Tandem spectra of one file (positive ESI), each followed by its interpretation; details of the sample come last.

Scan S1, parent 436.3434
81.0701 99 C6H9+
93.0701 70 C7H9+
95.0856 100 C7H11+
109.1012 78 C8H13+
119.0857 74 C9H11+
121.1013 73
133.1014 81 C10H13+
147.0443 99 C9H7O2+
159.1170 70 C12H15+
161.1326 69 C12H17+
Which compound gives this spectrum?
Best ion formula, uncertain: C26H46NO4+. A better scan would help confirm this. Confidence 0.81. Retention 5.0 min.

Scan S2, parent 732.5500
57.0341 12 C3H5O+
59.0496 100 C3H7O+
67.0545 8 C5H7+
81.0701 5 C6H9+
95.0856 9 C7H11+
109.1009 8 C8H13+
117.0909 31 C6H13O2+
133.1012 8 C10H13+
175.1330 9 C9H19O3+
206.1185 9 C12H16NO2+
What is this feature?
[M+NH4]+ of C36H74O13, probably PPG (12), CC(O)COC(C)COC(C)COC(C)COC(C)COC(C)COC(C)COC(C)COC(C)COC(C)COC(C)COC(C)CO. Class: Organooxygen compounds. Confidence 0.88. Retention 5.1 min.
Possible structures for C36H74O13 [M+NH4]+ (probability): 0.88 PPG (12), CC(O)COC(C)COC(C)COC(C)COC(C)COC(C)COC(C)COC(C)COC(C)COC(C)COC(C)COC(C)CO; 0.12 none of these

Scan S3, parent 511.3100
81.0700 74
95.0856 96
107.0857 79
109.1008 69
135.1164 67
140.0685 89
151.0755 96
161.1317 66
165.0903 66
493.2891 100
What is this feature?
Fragments with one fitting formula: 135.1164 C10H15+, 109.1008 C8H13+, 107.0857 C8H11+, 95.0856 C7H11+, 81.0700 C6H9+. Retention 5.1 min.

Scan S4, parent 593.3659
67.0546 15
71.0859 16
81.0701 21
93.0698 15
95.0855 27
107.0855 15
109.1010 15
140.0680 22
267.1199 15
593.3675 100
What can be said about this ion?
Fragments with one fitting formula: 109.1010 C8H13+, 107.0855 C8H11+, 95.0855 C7H11+, 93.0698 C7H9+, 81.0701 C6H9+, 71.0859 C5H11+, 67.0546 C5H7+. Retention 5.1 min.

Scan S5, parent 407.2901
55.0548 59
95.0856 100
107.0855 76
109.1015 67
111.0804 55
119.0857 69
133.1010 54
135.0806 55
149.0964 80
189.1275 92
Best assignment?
Fragments with one fitting formula: 133.1010 C10H13+, 119.0857 C9H11+, 109.1015 C8H13+, 107.0855 C8H11+, 95.0856 C7H11+, 55.0548 C4H7+. Retention 5.1 min.

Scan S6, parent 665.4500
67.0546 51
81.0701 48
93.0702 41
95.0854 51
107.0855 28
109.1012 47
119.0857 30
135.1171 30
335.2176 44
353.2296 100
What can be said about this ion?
Fragments with one fitting formula: 135.1171 C10H15+, 119.0857 C9H11+, 109.1012 C8H13+, 107.0855 C8H11+, 95.0854 C7H11+, 93.0702 C7H9+, 81.0701 C6H9+, 67.0546 C5H7+. Retention 5.1 min.

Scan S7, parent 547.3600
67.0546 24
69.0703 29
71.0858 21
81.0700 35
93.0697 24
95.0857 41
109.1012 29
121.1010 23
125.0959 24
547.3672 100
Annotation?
Formula candidates: C27H51N2O9+, score 0.29. Fragments with one fitting formula: 109.1012 C8H13+, 95.0857 C7H11+, 93.0697 C7H9+, 81.0700 C6H9+, 71.0858 C5H11+, 69.0703 C5H9+, 67.0546 C5H7+. Retention 5.2 min.

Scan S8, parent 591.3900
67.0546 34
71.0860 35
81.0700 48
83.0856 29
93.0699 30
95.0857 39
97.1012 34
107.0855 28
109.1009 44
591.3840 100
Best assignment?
Formula candidates: C34H55O8+, score 0.41. Fragments with one fitting formula: 109.1009 C8H13+, 107.0855 C8H11+, 97.1012 C7H13+, 95.0857 C7H11+, 93.0699 C7H9+, 83.0856 C6H11+, 81.0700 C6H9+, 71.0860 C5H11+, 67.0546 C5H7+. Retention 5.2 min.

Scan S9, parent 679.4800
81.0701 6 C6H9+
93.0700 5 C7H9+
95.0857 5 C7H11+
204.0874 6
335.2197 5
351.2157 7
353.2310 6
365.2296 10 C19H34NaO5+
367.2484 8 C21H35O5+
679.4769 100 C37H68NaO9+ precursor
What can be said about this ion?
Best ion formula, uncertain: C37H68NaO9+. Confidence 0.55. Retention 5.2 min.

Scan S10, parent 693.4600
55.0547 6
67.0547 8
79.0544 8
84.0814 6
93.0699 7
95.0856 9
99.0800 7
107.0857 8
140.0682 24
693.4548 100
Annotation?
Fragments with one fitting formula: 107.0857 C8H11+, 95.0856 C7H11+, 93.0699 C7H9+, 84.0814 C5H10N+, 79.0544 C6H7+, 67.0547 C5H7+, 55.0547 C4H7+. Retention 5.2 min.

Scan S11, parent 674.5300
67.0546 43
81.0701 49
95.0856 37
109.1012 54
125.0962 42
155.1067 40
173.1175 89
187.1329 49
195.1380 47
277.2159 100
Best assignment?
Formula candidates: C41H72NO6+, score 0.09. Fragments with one fitting formula: 109.1012 C8H13+, 95.0856 C7H11+, 81.0701 C6H9+, 67.0546 C5H7+. Retention 5.3 min.

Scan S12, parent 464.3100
67.0545 54 C5H7+
69.0703 61 C5H9+
71.0859 39 C5H11+
81.0701 75 C6H9+
95.0856 83 C7H11+
107.0855 47 C8H11+
121.1013 39
292.3000 100 C20H38N+
310.3091 63 C20H40NO+
464.3144 56 C23H47NO6P+ precursor
What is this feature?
Tentatively the lipid LPE O-18:2 (C23H46NO6P, [M+H]+). A better scan would help confirm this. Confidence 0.67. Retention 5.3 min.

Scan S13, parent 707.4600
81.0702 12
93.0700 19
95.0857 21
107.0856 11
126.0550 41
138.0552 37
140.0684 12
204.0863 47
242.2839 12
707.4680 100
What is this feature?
Fragments with one fitting formula: 107.0856 C8H11+, 95.0857 C7H11+, 93.0700 C7H9+, 81.0702 C6H9+. Retention 5.3 min.

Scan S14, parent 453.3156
81.0701 12 C6H9+
95.0856 13 C7H11+
107.0855 10 C8H11+
109.1012 9 C8H13+
111.0805 69 C7H11O+
115.0366 35 C3H8NaO3+
119.0857 8 C9H11+
123.0804 77 C8H11O+
162.0220 27
453.3172 100 C24H46NaO6+ precursor
Identity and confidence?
Best ion formula, uncertain: C24H46NaO6+. A better scan would help confirm this. Confidence 0.67. Retention 5.3 min.

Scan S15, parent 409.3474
81.0701 57 C6H9+
95.0855 100 C7H11+
107.0855 54 C8H11+
109.1012 88 C8H13+
119.0856 52 C9H11+
121.1012 57
149.1325 48 C11H17+
175.1481 45 C13H19+
177.1637 45 C13H21+
409.3469 65 C29H45O+ precursor
Which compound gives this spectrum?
Ion formula C29H45O+; adduct and structure open. A better scan would help confirm this. Confidence 0.96. Retention 5.3 min.

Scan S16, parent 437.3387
71.0857 25 C5H11+
81.0701 27 C6H9+
89.0597 53
95.0856 45 C7H11+
107.0855 30 C8H11+
109.1011 34 C8H13+
121.1011 27
140.0683 59
227.2005 100 C14H27O2+
437.3419 27 C30H45O2+ precursor
What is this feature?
Best ion formula, uncertain: C30H45O2+. Class: Prenol lipids. Confidence 0.66. Retention 5.3 min.

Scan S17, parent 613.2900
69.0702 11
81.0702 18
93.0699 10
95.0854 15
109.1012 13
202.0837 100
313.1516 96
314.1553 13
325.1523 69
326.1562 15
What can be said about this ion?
Fragments with one fitting formula: 109.1012 C8H13+, 95.0854 C7H11+, 93.0699 C7H9+, 81.0702 C6H9+, 69.0702 C5H9+. Retention 5.4 min.

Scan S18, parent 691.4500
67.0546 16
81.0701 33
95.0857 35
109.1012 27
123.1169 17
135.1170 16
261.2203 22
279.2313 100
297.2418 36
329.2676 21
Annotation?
Formula candidates: C43H64O5P+, score 0.09. Fragments with one fitting formula: 135.1170 C10H15+, 123.1169 C9H15+, 109.1012 C8H13+, 95.0857 C7H11+, 81.0701 C6H9+, 67.0546 C5H7+. Retention 5.4 min.

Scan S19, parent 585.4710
67.0546 26 C5H7+
81.0700 68 C6H9+
95.0856 66 C7H11+
109.1012 44 C8H13+
121.1012 37
123.1170 32 C9H15+
135.1169 27 C10H15+
261.2212 30 C18H29O+
279.2313 100 C18H31O2+
297.2417 38 C18H33O3+
Best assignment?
Best ion formula, uncertain: C34H65O7+. Retention 5.4 min.

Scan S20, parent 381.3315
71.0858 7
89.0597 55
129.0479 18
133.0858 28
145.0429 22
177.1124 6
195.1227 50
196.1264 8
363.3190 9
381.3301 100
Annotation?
Fragments with one fitting formula: 89.0597 C4H9O2+, 71.0858 C5H11+. Retention 5.5 min.

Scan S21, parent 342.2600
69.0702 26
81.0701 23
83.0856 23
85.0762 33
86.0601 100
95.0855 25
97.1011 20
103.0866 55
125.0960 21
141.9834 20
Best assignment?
Fragments with one fitting formula: 103.0866 C4H11N2O+, 97.1011 C7H13+, 95.0855 C7H11+, 86.0601 C4H8NO+, 85.0762 C4H9N2+, 83.0856 C6H11+, 81.0701 C6H9+, 69.0702 C5H9+. Retention 5.5 min.

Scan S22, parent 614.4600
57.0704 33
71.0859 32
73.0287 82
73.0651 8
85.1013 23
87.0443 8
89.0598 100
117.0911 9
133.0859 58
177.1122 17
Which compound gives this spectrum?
Formula candidates: C34H64NO8+, score 0.43. Fragments with one fitting formula: 89.0598 C4H9O2+, 87.0443 C4H7O2+, 85.1013 C6H13+, 73.0287 C3H5O2+, 71.0859 C5H11+, 57.0704 C4H9+. Retention 5.5 min.

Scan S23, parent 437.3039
57.0704 33 C4H9+
71.0859 31 C5H11+
73.0287 15 C3H5O2+
85.1013 23 C6H13+
89.0598 100
111.0805 58 C7H11O+
123.0804 44 C8H11O+
133.0859 68
239.1489 57
437.3049 23 C29H41O3+ precursor
Best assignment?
Best ion formula, uncertain: C29H41O3+. Confidence 0.69. Retention 5.5 min.

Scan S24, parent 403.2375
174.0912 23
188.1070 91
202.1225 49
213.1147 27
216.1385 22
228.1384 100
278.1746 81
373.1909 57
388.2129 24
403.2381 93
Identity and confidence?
No annotation. Retention 5.5 min.

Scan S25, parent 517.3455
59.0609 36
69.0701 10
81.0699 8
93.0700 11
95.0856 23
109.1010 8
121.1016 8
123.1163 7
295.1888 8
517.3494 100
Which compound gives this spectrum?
Fragments with one fitting formula: 123.1163 C9H15+, 109.1010 C8H13+, 95.0856 C7H11+, 93.0700 C7H9+, 81.0699 C6H9+, 69.0701 C5H9+, 59.0609 C2H7N2+. Retention 5.6 min.

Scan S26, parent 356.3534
57.0704 30 C4H9+
69.0702 34 C5H9+
81.0701 26 C6H9+
83.0857 47 C6H11+
95.0855 34 C7H11+
97.1012 42 C7H13+
109.1011 31 C8H13+
321.3140 29 C22H41O+ loss of H2O + NH3
338.3415 100 C22H44NO+ loss of H2O
339.3443 26
Best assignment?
Ion C22H46NO2+, likely [M+H]+ of C22H45NO2; structure open. Class: Fatty Acyls. Confidence 0.87. Retention 5.6 min.

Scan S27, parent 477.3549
69.0702 47 C5H9+
81.0701 96 C6H9+
93.0700 54 C7H9+
95.0855 100 C7H11+
107.0854 71 C8H11+
109.1012 94 C8H13+
121.1012 77
123.1167 52 C9H15+
135.1169 55 C10H15+
147.1169 46 C11H15+
Which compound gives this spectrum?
Best ion formula, uncertain: C29H49O5+. Another ion of the same compound would help confirm this. Confidence 0.73. Retention 5.7 min.

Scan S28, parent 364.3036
57.0704 12 C4H9+
71.0859 11 C5H11+
73.0286 23 C3H5O2+
85.1011 9 C6H13+
89.0598 91
90.0634 5
107.0703 6 C4H11O3+
133.0858 14
151.0965 100 C6H15O4+
152.1000 8
Which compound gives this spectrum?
Likely 2-[2-(2-dodecoxyethoxy)ethoxy]ethyl formate, CCCCCCCCCCCCOCCOCCOCCOC=O or a close isomer (C19H38O5, [M+NH4]+). Class: Carboxylic acids and derivatives. Confidence 0.70. Retention 5.7 min.
Possible structures for C19H38O5 [M+NH4]+ (probability): 0.70 2-[2-(2-dodecoxyethoxy)ethoxy]ethyl formate, CCCCCCCCCCCCOCCOCCOCCOC=O; 0.30 none of these

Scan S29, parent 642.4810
57.0704 35 C4H9+
59.0497 18 C3H7O+
69.0702 10 C5H9+
71.0859 29 C5H11+
73.0287 100 C3H5O2+
81.0701 25 C6H9+
85.1013 20 C6H13+
89.0597 60 C4H9O2+
95.0857 19 C7H11+
133.0854 35 C6H13O3+
Which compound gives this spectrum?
Ion C32H68NO11+, likely [M+NH4]+ of C32H64O11; structure open. A better scan would help confirm this. Confidence 0.84. Retention 5.7 min.
Possible structures for C32H64O11 [M+NH4]+ (probability): 0.12 CCCCCCCCCCCCCOCCOCCOCCOCCOCCOCCOCCOCCOCCOC=O (in silico); 0.04 CCCCCCCCCCCCCOCCOCCOCCOCCOCCOCCOCCOCCOCCC(=O)O; 0.84 none of these

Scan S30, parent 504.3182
57.0704 29 C4H9+
69.0704 4
71.0858 27 C5H11+
85.1013 24 C6H13+
89.0598 100 C4H9O2+
133.0858 57 C6H13O3+
177.1124 9 C8H17O4+
239.1497 13 C10H23O6+
407.3369 63 C22H47O6+ loss of H3NO3S
408.3380 20
What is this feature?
Likely C12-alkyl-5-ethoxy-sulfate, CCCCCCCCCCCCOCCOCCOCCOCCOCCOS(=O)(=O)O or a close isomer (C22H46O9S, [M+NH4]+). Class: Organic sulfuric acids and derivatives. Confidence 0.71. Retention 5.8 min.
Possible structures for C22H46O9S [M+NH4]+ (probability): 0.71 C12-alkyl-5-ethoxy-sulfate, CCCCCCCCCCCCOCCOCCOCCOCCOCCOS(=O)(=O)O; 0.29 none of these

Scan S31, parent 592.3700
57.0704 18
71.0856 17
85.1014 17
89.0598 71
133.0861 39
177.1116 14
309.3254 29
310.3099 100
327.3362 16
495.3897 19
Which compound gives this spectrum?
Fragments with one fitting formula: 89.0598 C4H9O2+, 85.1014 C6H13+, 71.0856 C5H11+, 57.0704 C4H9+. Retention 5.8 min.

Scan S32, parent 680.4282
57.0704 25 C4H9+
59.0496 7 C3H7O+
71.0858 12 C5H11+
87.0439 9 C4H7O2+
89.0598 100 C4H9O2+
117.0908 12 C6H13O2+
133.0858 32 C6H13O3+
177.1121 8 C8H17O4+
324.9344 7
367.1044 7
Best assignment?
Tentatively CCCCCCCCCCCCOCCOCCOCCOCCOCCOCCOCCOCCOCCOS(=O)(=O)O or a related isomer (C30H62O13S, [M+NH4]+). Class: Organic sulfuric acids and derivatives. Confidence 0.54. Retention 5.9 min.
Possible structures for C30H62O13S [M+NH4]+ (probability): 0.54 CCCCCCCCCCCCOCCOCCOCCOCCOCCOCCOCCOCCOCCOS(=O)(=O)O; 0.46 none of these

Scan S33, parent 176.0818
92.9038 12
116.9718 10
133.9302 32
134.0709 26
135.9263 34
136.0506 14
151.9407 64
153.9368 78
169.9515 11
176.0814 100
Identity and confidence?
Best ion formula, uncertain: C9H10N3O+. Much of the strong signal is not assigned to this ion. Retention 6.6 min.

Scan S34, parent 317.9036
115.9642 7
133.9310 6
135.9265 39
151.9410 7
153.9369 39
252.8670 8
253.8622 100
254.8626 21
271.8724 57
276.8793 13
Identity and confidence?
Reads as inorganic or metal-containing ion. Confidence 0.80. Retention 6.8 min.

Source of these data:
Species: Mus musculus
Instrument: Q Exactive
Study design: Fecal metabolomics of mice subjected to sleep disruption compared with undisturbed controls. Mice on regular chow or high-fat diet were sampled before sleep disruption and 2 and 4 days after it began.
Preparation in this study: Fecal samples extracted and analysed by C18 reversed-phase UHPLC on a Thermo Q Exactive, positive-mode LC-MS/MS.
Sample: latitude and longitude as deposited: 42.06 N, 87.67 W; medium: regular chow diet; time: before sleep disruption; material: feces; strain: C57BL/6N; method: C18 RP UHPLC, Q Exactive, positive mode; treatment: sleep disruption
Study: ONR MouseStudy
Accession: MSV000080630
